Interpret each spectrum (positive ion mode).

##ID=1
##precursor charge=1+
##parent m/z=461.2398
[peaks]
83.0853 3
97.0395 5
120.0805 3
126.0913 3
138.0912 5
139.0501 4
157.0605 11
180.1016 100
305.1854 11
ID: By mass alone: 157.0605 C6H9N2O3+, 138.0912 C8H12NO+, 97.0395 C4H5N2O+. Formula candidates: C23H33N4O6+ (100% of fragment height). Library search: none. It comes off at 279 s.

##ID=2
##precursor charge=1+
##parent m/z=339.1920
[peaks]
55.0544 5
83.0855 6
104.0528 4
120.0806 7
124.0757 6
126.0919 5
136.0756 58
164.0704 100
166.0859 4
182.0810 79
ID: By mass alone: 136.0756 C8H10NO+, 124.0757 C7H10NO+, 120.0806 C8H10N+, 83.0855 C6H11+, 55.0544 C4H7+. Formula candidates: C17H27N2O5+ (88% of fragment height). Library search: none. It comes off at 279 s.

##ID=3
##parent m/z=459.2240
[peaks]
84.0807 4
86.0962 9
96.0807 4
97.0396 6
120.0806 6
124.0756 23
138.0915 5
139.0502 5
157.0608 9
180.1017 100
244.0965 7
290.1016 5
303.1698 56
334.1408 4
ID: By mass alone: 157.0608 C6H9N2O3+, 138.0915 C8H12NO+, 124.0756 C7H10NO+, 120.0806 C8H10N+, 97.0396 C4H5N2O+, 86.0962 C5H12N+. Formula candidates: C23H31N4O6+ (100% of fragment height). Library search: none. It comes off at 280 s.

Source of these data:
Species: Mus musculus
Mass spectrometer: Q Exactive
Dataset: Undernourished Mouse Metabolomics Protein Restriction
